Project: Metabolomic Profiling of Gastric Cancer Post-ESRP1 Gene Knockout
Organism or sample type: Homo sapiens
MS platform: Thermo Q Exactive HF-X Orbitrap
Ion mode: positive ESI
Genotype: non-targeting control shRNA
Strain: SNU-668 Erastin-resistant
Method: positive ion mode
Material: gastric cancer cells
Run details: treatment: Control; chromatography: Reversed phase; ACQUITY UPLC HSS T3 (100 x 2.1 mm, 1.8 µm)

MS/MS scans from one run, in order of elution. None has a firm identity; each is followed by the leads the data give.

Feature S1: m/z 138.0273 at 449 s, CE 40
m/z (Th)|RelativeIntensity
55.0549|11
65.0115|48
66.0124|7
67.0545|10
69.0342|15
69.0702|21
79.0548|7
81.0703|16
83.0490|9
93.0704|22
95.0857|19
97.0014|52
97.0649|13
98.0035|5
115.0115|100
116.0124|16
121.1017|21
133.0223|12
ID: Reads as magnesium adduct ion (MgC4H6N2O2+). Confidence 0.51.

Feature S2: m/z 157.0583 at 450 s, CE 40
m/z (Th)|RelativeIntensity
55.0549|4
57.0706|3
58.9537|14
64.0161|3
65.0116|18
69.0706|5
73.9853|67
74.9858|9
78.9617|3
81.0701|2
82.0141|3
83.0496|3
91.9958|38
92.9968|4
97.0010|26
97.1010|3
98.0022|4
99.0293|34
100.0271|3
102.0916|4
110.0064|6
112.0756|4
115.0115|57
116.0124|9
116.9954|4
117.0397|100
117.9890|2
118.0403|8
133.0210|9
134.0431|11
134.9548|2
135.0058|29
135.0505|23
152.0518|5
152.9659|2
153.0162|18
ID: Reads as magnesium adduct ion (MgC5H11NO3+). Confidence 0.92.

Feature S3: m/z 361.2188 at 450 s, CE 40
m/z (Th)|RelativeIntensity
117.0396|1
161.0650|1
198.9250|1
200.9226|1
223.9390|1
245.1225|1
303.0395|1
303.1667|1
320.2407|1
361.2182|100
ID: The ion is C16H34NaO7+. Another ion of the same compound would help confirm this.

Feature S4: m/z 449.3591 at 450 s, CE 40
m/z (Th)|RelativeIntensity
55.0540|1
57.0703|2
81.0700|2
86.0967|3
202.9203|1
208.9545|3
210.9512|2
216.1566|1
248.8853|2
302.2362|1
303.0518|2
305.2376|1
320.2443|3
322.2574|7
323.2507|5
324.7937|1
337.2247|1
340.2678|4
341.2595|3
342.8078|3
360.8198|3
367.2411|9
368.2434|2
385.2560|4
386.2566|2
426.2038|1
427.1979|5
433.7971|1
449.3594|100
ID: Fragments with one fitting formula: 86.0967 C5H12N+, 81.0700 C6H9+, 57.0703 C4H9+, 55.0540 C4H7+. Possible markers: 86.0967 (leucine or isoleucine immonium). Formula: undetermined. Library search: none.

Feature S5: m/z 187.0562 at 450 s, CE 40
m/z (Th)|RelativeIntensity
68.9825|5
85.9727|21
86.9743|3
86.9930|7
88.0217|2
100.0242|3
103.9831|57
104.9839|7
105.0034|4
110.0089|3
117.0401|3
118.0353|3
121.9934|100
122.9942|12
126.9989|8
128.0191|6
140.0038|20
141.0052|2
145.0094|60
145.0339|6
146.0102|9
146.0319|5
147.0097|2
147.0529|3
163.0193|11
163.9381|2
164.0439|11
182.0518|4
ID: Reads as magnesium adduct ion (MgC5H11N2O4+). Confidence 0.62.

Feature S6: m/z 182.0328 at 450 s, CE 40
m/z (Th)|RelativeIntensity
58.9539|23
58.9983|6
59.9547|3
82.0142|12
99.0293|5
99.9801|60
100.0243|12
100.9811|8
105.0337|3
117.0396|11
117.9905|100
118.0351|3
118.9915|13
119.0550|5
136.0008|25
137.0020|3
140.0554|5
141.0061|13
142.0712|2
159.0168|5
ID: Reads as magnesium adduct ion (MgC6H9N3Cl+). Confidence 0.60.

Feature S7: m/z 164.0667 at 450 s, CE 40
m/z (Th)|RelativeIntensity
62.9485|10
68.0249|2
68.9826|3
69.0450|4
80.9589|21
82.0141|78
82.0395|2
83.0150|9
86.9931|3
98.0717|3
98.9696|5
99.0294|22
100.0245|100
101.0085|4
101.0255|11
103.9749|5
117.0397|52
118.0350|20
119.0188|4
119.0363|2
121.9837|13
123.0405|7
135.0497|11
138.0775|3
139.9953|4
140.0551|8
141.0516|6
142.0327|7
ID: Reads as magnesium adduct ion (MgC6H10N3O+). Confidence 0.77.

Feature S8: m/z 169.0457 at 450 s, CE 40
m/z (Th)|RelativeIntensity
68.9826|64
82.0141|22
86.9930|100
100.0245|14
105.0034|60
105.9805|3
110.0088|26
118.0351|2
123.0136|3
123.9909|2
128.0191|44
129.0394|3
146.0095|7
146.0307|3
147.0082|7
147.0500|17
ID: Reads as magnesium adduct ion (MgC5H9N2O3+). Confidence 0.87.

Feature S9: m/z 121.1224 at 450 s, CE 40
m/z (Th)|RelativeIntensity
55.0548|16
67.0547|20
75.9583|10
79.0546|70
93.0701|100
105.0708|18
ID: Formula: undetermined. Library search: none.

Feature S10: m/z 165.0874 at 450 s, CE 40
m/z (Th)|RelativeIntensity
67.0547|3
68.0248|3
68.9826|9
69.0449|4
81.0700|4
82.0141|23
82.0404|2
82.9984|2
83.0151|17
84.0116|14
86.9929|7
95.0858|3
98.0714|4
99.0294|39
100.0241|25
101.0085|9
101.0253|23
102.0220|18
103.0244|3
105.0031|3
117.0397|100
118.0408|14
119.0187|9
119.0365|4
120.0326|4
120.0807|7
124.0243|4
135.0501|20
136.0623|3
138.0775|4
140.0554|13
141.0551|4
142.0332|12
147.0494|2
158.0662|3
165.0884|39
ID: Reads as magnesium adduct ion (MgC7H13N2O+). Confidence 0.73.

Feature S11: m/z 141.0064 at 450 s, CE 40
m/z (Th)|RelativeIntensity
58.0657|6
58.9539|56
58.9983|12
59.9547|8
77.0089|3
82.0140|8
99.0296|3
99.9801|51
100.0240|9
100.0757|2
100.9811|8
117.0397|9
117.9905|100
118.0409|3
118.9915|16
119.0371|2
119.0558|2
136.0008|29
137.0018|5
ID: Reads as magnesium adduct ion (MgC4H6N2Cl+). Confidence 0.73.

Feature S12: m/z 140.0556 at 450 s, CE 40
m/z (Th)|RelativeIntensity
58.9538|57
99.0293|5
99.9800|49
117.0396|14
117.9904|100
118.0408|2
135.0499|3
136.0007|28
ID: Reads as magnesium adduct ion (MgC5H10NO2+). Confidence 0.67.

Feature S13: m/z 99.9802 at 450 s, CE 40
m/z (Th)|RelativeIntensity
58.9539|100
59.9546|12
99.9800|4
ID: Reads as inorganic or metal-containing ion. Confidence 0.80. The spectrum may be mixed.

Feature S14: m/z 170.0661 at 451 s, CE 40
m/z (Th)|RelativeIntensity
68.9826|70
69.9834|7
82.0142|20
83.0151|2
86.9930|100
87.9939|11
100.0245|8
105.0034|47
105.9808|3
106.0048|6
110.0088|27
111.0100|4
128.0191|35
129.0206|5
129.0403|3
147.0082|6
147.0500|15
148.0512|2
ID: Reads as magnesium adduct ion (MgC6H12NO3+). Confidence 0.86.

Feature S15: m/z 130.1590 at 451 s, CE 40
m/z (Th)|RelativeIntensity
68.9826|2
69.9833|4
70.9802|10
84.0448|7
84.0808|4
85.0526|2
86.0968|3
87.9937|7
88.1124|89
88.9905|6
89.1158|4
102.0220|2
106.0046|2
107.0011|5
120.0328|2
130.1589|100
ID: Best ion formula, uncertain: C8H20N+. This spectrum alone may not be enough to confirm it. Confidence 0.84.
Assigned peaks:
- 88.1124 C5H14N+ loss of C3H6
- 130.1589 precursor

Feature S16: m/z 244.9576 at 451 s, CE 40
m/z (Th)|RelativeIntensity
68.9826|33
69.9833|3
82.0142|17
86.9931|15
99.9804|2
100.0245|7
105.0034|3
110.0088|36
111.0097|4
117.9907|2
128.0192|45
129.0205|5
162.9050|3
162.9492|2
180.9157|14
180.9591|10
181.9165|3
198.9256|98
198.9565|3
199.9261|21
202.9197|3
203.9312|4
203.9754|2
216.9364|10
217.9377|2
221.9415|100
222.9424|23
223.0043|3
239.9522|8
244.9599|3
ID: Reads as inorganic or metal-containing ion. Confidence 0.80.
